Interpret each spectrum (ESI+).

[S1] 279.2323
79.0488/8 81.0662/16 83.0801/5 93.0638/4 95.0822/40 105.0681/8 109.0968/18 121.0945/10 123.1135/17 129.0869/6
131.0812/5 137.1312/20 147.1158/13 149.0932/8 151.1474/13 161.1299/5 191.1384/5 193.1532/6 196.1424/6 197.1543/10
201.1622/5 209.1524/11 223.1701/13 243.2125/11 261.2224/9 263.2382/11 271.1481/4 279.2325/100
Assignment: Composition C18H31O2+; not identified further. Retention 268 s.

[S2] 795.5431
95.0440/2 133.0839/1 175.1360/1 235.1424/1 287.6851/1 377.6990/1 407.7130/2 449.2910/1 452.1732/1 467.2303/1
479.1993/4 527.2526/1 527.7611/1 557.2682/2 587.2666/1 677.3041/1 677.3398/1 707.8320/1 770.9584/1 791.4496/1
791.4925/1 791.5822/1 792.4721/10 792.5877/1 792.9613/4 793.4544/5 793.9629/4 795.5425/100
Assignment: Tentative composition C39H80NaO14+. Another ion of the same compound would help confirm this. Retention 268 s.

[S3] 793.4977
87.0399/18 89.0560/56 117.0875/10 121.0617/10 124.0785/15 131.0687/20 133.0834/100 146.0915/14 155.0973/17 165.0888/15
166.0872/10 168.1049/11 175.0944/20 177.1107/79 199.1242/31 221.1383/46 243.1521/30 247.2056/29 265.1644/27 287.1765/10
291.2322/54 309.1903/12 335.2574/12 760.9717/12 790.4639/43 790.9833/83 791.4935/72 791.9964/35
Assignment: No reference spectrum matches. No confident formula. Retention 276 s.

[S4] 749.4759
85.0968/7 87.0396/17 89.0560/46 121.0619/10 124.0785/14 127.1468/11(C9H19+) 131.0682/12(C6H11O3+) 133.0834/100 146.0927/12 155.0972/24
165.0898/13(C10H13O2+) 168.1050/9 175.0942/12(C8H15O4+) 177.1110/72 199.1252/23 209.1161/9(C12H17O3+) 221.1382/43 243.1516/23 247.2055/24(C17H27O+) 265.1644/24(C12H25O6+)
291.2324/35(C19H31O2+) 292.2378/7 309.1900/11 335.2590/11(C21H35O3+) 746.4364/18 746.9549/23 747.4652/23 747.9700/11
Assignment: Tentative composition C42H70O9P+. Retention 276 s.
Possible structures for C42H71O10P [M+H-H2O]+ (probability): CCCCCCCCCc1ccc(OCCOCCOCCOP(=O)(O)OCCOCCOCCOc2ccc(CCCCCCCCC)cc2)cc1 14%; not listed 86%

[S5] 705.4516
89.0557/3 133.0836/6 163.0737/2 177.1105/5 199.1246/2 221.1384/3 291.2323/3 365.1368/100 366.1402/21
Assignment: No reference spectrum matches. Formula candidates: C40H66O8P+ (87% of fragment height); C33H70O13P+ (87% of fragment height). Retention 277 s.

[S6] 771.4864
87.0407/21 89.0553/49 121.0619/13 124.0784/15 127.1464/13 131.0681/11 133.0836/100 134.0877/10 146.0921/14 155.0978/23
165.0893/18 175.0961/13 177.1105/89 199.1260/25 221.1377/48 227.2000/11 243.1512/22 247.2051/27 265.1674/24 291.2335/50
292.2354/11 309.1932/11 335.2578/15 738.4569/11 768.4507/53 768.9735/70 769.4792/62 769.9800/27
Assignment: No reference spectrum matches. No confident formula. By mass alone: 127.1464 C9H19+. Retention 277 s.

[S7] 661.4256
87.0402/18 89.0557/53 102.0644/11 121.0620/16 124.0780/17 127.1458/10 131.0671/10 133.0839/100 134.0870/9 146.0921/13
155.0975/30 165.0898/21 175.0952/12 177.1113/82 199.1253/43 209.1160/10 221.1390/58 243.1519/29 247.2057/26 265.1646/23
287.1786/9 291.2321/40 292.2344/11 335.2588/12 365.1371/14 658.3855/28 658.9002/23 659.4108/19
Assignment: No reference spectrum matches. No confident formula. By mass alone: 102.0644 C3H8N3O+. Retention 277 s.

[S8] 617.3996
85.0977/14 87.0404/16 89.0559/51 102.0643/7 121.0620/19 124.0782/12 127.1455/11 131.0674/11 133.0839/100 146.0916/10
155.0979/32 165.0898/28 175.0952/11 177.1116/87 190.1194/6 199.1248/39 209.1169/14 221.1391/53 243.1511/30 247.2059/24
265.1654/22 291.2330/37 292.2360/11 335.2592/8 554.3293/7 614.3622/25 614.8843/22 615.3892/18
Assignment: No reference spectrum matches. Formula candidates: C29H62O11P+ (70% of fragment height). By mass alone: 102.0643 C3H8N3O+. Retention 278 s.

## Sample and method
Organism or sample type: Homo sapiens
Mass spectrometer: maXis
This injection: clinical group: healthy; material: skin
Title: DrugMetabolism
Repository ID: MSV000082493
